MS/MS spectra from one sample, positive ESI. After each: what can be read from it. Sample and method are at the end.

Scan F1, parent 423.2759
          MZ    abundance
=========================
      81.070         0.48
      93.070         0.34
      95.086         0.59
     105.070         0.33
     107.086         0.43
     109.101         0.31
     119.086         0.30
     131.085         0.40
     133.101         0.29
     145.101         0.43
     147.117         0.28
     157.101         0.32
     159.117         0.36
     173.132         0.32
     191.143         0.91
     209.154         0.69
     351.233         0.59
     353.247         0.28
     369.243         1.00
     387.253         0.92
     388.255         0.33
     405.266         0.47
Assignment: Losses from the precursor: H2O to 405.266, 2 H2O to 387.253, 3 H2O to 369.243. By mass alone: 173.132 C13H17+, 159.117 C12H15+, 157.101 C12H13+, 147.117 C11H15+, 145.101 C11H13+, 133.101 C10H13+, 131.085 C10H11+, 119.086 C9H11+, 109.101 C8H13+, 107.086 C8H11+, 105.070 C8H9+, 95.086 C7H11+, 93.070 C7H9+, 81.070 C6H9+. Candidate ion formulas, none certain: C25H35N4O2+, score 0.20. Retention time: 3.1 min.

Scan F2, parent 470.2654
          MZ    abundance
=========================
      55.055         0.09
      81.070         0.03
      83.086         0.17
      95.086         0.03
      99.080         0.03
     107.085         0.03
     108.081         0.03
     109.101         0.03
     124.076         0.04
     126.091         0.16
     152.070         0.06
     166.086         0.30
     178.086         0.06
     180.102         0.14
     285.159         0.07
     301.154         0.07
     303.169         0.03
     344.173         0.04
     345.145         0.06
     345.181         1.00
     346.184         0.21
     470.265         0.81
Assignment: By mass alone: 83.086 C6H11+, 55.055 C4H7+. Candidate ion formulas, none certain: C26H36N3O5+, score 0.17. Retention time: 3.1 min.

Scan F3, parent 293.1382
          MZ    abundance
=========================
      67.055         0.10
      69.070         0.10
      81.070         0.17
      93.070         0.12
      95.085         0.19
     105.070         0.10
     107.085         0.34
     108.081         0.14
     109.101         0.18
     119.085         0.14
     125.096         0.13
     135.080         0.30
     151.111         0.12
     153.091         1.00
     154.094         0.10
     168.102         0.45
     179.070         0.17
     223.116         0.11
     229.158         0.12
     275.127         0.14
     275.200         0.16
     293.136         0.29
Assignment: Ion formula probably C16H21O5+. Estimated probability 0.72. Retention time: 3.1 min.
Assigned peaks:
  67.055 = C5H7+
  69.070 = C5H9+
  81.070 = C6H9+
  93.070 = C7H9+
  95.085 = C7H11+
  105.070 = C8H9+
  107.085 = C8H11+
  109.101 = C8H13+
  119.085 = C9H11+
  125.096 = C8H13O+
  135.080 = C9H11O+
  151.111 = C10H15O+
  153.091 = C9H13O2+
  179.070 = C10H11O3+
  275.127 = C16H19O4+ loss of H2O
  293.136 = precursor

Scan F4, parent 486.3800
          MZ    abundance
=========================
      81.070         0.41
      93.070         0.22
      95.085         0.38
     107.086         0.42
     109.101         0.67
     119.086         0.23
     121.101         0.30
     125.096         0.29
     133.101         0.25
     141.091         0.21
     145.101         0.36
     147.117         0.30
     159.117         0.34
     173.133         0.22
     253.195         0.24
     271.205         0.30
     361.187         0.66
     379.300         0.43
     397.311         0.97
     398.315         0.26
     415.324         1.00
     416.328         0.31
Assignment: Ion C27H52NO6+, likely [M+NH4]+ of C27H48O6; structure open. Estimated probability 0.93. Retention time: 3.1 min.
Assigned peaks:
  81.070 = C6H9+
  93.070 = C7H9+
  95.085 = C7H11+
  107.086 = C8H11+
  109.101 = C8H13+
  119.086 = C9H11+
  125.096 = C8H13O+
  133.101 = C10H13+
  141.091 = C8H13O2+
  145.101 = C11H13+
  147.117 = C11H15+
  159.117 = C12H15+
  173.133 = C13H17+
  253.195 = C19H25+
  397.311 = C27H41O2+ loss of H11NO4

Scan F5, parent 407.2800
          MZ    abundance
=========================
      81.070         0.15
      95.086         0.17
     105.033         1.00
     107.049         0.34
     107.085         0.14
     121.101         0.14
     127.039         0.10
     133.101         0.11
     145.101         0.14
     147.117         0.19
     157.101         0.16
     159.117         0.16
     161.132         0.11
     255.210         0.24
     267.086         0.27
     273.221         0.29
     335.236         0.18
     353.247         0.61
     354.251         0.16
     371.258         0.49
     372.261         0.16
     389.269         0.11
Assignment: [M+H]+ of C24H38O5; a weak lead is CC(CCC(=O)O)C1CCC2C3C(=O)C(O)C4CC(O)CCC4(C)C3CCC12C or something close to it. Likely class: Steroids and steroid derivatives. Estimated probability 0.51. Retention time: 3.1 min.
Assigned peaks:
  81.070 = C6H9+
  95.086 = C7H11+
  105.033 = C7H5O+
  107.049 = C7H7O+
  107.085 = C8H11+
  127.039 = C6H7O3+
  133.101 = C10H13+
  145.101 = C11H13+
  147.117 = C11H15+
  157.101 = C12H13+
  159.117 = C12H15+
  161.132 = C12H17+
  255.210 = C19H27+
  273.221 = C19H29O+
  335.236 = C24H31O+ loss of H8O4
  353.247 = C24H33O2+ loss of 3 H2O
  371.258 = C24H35O3+ loss of 2 H2O
  389.269 = C24H37O4+ loss of H2O

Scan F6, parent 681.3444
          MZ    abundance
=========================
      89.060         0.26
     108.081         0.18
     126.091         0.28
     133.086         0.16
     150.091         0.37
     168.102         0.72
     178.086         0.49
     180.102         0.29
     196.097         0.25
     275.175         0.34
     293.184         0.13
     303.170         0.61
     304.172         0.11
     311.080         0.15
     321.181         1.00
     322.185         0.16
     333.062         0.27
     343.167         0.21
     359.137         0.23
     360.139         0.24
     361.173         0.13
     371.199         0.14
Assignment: By mass alone: 108.081 C7H10N+, 89.060 C4H9O2+. Often a marker: 89.060 (polyethylene glycol unit); isomers are possible. Retention time: 3.1 min.

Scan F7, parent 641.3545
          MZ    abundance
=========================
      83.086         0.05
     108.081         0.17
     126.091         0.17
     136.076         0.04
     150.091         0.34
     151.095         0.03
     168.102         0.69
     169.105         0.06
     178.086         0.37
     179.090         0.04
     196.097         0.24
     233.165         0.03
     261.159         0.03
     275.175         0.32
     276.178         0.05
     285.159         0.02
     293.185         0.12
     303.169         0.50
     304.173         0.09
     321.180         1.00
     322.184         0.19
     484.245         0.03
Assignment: Ion formula probably C34H49N4O8+. Another ion of the same compound would help confirm this. Estimated probability 0.85. Retention time: 3.1 min.
Assigned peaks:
  83.086 = C6H11+
  108.081 = C7H10N+
  126.091 = C7H12NO+
  150.091 = C9H12NO+
  168.102 = C9H14NO2+
  178.086 = C10H12NO2+
  196.097 = C10H14NO3+
  275.175 = C16H23N2O2+
  293.185 = C16H25N2O3+
  303.169 = C17H23N2O3+
  321.180 = C17H25N2O4+

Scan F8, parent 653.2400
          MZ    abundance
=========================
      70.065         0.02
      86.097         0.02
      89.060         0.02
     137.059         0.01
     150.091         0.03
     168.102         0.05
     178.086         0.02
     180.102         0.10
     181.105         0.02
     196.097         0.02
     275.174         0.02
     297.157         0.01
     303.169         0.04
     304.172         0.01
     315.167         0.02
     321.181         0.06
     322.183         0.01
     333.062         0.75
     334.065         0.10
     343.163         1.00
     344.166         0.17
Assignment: Candidate ion formulas, none certain: C26H41N2O17+, score 0.20. Retention time: 3.1 min.

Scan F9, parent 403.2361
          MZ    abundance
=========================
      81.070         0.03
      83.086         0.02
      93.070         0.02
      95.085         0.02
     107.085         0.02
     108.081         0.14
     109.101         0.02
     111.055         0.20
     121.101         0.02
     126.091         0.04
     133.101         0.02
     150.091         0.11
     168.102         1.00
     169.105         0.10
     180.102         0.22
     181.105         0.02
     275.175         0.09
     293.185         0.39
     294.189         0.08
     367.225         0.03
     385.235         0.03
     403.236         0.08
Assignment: Ion formula probably C21H31N4O4+. Estimated probability 0.58. Retention time: 3.1 min.
Assigned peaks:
  108.081 = C7H10N+
  111.055 = C5H7N2O+
  150.091 = C9H12NO+
  168.102 = C9H14NO2+
  180.102 = C10H14NO2+
  275.175 = C16H23N2O2+
  293.185 = C16H25N2O3+
  403.236 = precursor

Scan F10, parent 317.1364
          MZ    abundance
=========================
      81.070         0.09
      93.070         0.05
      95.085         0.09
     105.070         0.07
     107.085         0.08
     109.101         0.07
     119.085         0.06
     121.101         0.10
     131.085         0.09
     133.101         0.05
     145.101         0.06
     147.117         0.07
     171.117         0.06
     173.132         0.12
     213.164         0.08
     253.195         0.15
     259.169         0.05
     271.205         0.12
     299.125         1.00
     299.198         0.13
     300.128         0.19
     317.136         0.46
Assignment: Ion C16H22NaO5+, likely [M+Na]+ of C16H22O5; structure open. Estimated probability 0.75. Retention time: 3.2 min.
Assigned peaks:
  81.070 = C6H9+
  93.070 = C7H9+
  95.085 = C7H11+
  105.070 = C8H9+
  107.085 = C8H11+
  109.101 = C8H13+
  119.085 = C9H11+
  131.085 = C10H11+
  133.101 = C10H13+
  145.101 = C11H13+
  147.117 = C11H15+
  171.117 = C13H15+
  173.132 = C13H17+
  299.125 = C16H20NaO4+ loss of H2O
  317.136 = precursor

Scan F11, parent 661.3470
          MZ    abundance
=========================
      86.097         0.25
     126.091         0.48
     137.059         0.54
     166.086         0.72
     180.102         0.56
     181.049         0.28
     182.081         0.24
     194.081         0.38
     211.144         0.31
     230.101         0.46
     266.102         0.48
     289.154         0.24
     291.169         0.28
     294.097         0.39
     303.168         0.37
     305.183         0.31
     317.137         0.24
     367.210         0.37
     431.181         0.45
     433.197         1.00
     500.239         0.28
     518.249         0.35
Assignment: Ion formula probably C33H49N4O10+. Estimated probability 0.52. Retention time: 3.2 min.
Assigned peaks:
  86.097 = C5H12N+
  126.091 = C7H12NO+
  137.059 = C8H9O2+
  166.086 = C9H12NO2+
  180.102 = C10H14NO2+
  181.049 = C9H9O4+
  182.081 = C9H12NO3+
  194.081 = C10H12NO3+
  211.144 = C11H19N2O2+
  266.102 = C13H16NO5+
  289.154 = C16H21N2O3+
  291.169 = C16H23N2O3+
  294.097 = C14H16NO6+
  431.181 = C22H27N2O7+
  433.197 = C22H29N2O7+
  500.239 = C26H34N3O7+
  518.249 = C26H36N3O8+

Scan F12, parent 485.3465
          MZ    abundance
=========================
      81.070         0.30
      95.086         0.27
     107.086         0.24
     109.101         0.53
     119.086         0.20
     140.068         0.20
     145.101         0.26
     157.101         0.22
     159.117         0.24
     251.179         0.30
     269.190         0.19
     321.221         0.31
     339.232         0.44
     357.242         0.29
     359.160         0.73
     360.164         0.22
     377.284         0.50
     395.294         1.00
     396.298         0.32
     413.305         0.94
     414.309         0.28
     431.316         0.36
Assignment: Ion formula probably C27H49O7+. Estimated probability 0.59. Retention time: 3.2 min.
Assigned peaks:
  81.070 = C6H9+
  95.086 = C7H11+
  107.086 = C8H11+
  109.101 = C8H13+
  119.086 = C9H11+
  145.101 = C11H13+
  157.101 = C12H13+
  159.117 = C12H15+
  251.179 = C19H23+
  395.294 = C27H39O2+ loss of H10O5
  413.305 = C27H41O3+ loss of H8O4
  431.316 = C27H43O4+ loss of 3 H2O

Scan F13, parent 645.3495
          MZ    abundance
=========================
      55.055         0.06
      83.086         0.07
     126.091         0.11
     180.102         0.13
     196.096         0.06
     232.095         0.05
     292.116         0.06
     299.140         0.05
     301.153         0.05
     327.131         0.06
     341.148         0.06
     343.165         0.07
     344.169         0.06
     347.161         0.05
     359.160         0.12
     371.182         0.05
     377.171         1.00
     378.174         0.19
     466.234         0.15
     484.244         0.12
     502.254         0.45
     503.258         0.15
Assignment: Ion C33H49N4O9+, likely [M+H]+ of C33H48N4O9; structure open. Estimated probability 0.76. Retention time: 3.2 min.
Assigned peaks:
  55.055 = C4H7+
  83.086 = C6H11+
  126.091 = C7H12NO+
  180.102 = C10H14NO2+
  196.096 = C10H14NO3+
  299.140 = C17H19N2O3+
  301.153 = C17H21N2O3+
  341.148 = C19H21N2O4+
  343.165 = C19H23N2O4+
  344.169 = C16H26NO7+
  347.161 = C18H23N2O5+
  359.160 = C19H23N2O5+
  371.182 = C17H27N2O7+
  377.171 = C19H25N2O6+
  466.234 = C26H32N3O5+
  484.244 = C26H34N3O6+
  502.254 = C26H36N3O7+

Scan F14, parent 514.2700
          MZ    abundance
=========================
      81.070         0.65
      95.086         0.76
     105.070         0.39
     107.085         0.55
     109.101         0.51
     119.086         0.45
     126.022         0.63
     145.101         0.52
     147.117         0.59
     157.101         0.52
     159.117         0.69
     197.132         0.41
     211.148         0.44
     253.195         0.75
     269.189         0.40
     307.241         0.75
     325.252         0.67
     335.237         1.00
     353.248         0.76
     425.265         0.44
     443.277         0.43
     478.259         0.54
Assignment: By mass alone: 159.117 C12H15+, 157.101 C12H13+, 147.117 C11H15+, 145.101 C11H13+, 119.086 C9H11+, 109.101 C8H13+, 107.085 C8H11+, 105.070 C8H9+, 95.086 C7H11+, 81.070 C6H9+. Retention time: 3.2 min.

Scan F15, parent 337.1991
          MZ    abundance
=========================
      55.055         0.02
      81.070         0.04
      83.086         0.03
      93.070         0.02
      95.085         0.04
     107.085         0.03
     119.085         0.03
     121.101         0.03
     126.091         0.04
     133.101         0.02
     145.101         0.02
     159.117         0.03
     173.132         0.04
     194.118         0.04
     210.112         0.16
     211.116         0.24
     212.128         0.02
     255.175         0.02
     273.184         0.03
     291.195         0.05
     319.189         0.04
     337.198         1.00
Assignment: Losses from the precursor: H2O to 319.189, CH2O2 to 291.195, CH2O2 + H2O to 273.184. By mass alone: 173.132 C13H17+, 159.117 C12H15+, 145.101 C11H13+, 133.101 C10H13+, 119.085 C9H11+, 107.085 C8H11+, 95.085 C7H11+, 93.070 C7H9+, 83.086 C6H11+, 81.070 C6H9+, 55.055 C4H7+. Retention time: 3.2 min.

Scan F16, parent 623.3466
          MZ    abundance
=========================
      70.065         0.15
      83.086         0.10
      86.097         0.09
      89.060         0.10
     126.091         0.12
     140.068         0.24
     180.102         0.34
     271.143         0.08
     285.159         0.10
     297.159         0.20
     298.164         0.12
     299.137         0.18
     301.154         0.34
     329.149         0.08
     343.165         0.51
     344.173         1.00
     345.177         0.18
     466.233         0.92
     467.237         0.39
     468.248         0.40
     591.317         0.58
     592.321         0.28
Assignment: By mass alone: 89.060 C4H9O2+, 86.097 C5H12N+, 83.086 C6H11+, 70.065 C4H8N+. Retention time: 3.2 min.

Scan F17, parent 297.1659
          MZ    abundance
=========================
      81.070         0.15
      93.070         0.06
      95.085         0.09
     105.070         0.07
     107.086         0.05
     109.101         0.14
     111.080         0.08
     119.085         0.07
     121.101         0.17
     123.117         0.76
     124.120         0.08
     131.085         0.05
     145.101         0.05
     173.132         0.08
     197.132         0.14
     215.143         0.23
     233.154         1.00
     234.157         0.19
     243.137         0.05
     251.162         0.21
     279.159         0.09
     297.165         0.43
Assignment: Ion formula probably C14H26NaO5+. A better scan would help confirm this. Retention time: 3.2 min.

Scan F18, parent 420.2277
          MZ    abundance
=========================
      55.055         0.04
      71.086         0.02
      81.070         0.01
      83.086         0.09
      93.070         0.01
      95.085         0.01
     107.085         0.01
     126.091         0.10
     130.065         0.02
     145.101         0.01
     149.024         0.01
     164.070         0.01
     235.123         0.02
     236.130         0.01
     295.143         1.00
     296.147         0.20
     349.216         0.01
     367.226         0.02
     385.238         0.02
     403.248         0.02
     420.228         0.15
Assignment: Ion formula probably C25H30N3O3+. Estimated probability 0.71. Retention time: 3.2 min.
Assigned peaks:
  83.086 = C6H11+
  126.091 = C7H12NO+
  295.143 = C18H19N2O2+
  420.228 = precursor

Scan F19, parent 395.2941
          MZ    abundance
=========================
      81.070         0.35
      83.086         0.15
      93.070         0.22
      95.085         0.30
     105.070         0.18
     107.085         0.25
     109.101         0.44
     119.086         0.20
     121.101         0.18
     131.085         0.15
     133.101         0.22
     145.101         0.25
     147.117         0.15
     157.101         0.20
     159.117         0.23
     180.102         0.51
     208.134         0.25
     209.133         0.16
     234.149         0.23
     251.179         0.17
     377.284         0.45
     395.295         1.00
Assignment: Ion formula probably C27H39O2+. Estimated probability 0.84. Retention time: 3.2 min.
Ranked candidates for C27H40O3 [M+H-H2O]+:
  Calcipotriol, C=C1C(=CC=C2CCCC3(C)C2CCC3C(C)C=CC(O)C2CC2)CC(O)CC1O (0.10)
  something else (0.90)
Assigned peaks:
  81.070 = C6H9+
  83.086 = C6H11+
  93.070 = C7H9+
  95.085 = C7H11+
  105.070 = C8H9+
  107.085 = C8H11+
  109.101 = C8H13+
  119.086 = C9H11+
  131.085 = C10H11+
  133.101 = C10H13+
  145.101 = C11H13+
  147.117 = C11H15+
  157.101 = C12H13+
  159.117 = C12H15+
  209.133 = C16H17+
  251.179 = C19H23+
  377.284 = C27H37O+ loss of H2O
  395.295 = precursor

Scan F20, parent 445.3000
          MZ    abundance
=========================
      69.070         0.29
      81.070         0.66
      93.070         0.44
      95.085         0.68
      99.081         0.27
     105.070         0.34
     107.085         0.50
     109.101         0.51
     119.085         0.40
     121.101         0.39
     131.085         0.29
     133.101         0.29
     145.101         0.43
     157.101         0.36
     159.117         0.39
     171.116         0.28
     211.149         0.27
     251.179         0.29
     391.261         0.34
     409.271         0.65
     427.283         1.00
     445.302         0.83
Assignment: Ion formula probably C21H41N4O6+. This spectrum alone may not be enough to confirm it. Estimated probability 0.62. Retention time: 3.2 min.
Assigned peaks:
  69.070 = C5H9+
  81.070 = C6H9+
  93.070 = C7H9+
  95.085 = C7H11+
  99.081 = C6H11O+
  105.070 = C8H9+
  107.085 = C8H11+
  109.101 = C8H13+
  119.085 = C9H11+
  131.085 = C10H11+
  133.101 = C10H13+
  145.101 = C11H13+
  157.101 = C12H13+
  159.117 = C12H15+
  171.116 = C13H15+
  211.149 = C16H19+
  251.179 = C19H23+
  445.302 = precursor

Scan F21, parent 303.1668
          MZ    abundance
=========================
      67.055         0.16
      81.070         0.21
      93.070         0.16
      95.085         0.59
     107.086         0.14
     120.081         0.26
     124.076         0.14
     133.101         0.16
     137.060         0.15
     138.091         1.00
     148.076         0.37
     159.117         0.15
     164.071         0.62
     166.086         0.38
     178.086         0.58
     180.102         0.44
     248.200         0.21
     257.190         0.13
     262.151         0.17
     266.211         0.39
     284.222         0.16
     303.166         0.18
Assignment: By mass alone: 159.117 C12H15+, 133.101 C10H13+, 120.081 C8H10N+, 107.086 C8H11+, 95.085 C7H11+, 93.070 C7H9+, 81.070 C6H9+, 67.055 C5H7+. Often a marker: 120.081 (phenylalanine immonium); isomers are possible. Retention time: 3.2 min.

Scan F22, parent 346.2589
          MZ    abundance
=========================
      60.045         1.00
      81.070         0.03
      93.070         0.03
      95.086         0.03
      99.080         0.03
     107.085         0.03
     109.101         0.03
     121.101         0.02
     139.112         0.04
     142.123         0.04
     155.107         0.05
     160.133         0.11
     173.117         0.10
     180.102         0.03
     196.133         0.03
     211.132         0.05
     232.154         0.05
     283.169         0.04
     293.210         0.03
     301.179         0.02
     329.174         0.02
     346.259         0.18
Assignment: Ion formula probably C18H36NO5+. A better scan would help confirm this. Estimated probability 0.90. Retention time: 3.2 min.
Assigned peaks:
  60.045 = C2H6NO+
  139.112 = C9H15O+
  155.107 = C9H15O2+
  160.133 = C8H18NO2+
  173.117 = C9H17O3+
  232.154 = C11H22NO4+
  346.259 = precursor

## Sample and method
Organism or sample type: Rattus norvegicus
Instrument: Q Exactive
Preparation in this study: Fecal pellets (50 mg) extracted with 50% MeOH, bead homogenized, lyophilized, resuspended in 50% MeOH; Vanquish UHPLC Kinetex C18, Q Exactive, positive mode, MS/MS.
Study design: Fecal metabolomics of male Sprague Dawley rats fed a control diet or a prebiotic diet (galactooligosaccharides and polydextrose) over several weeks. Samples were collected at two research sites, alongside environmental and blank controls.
Material: feces
Dataset: ONR RatStudy
MassIVE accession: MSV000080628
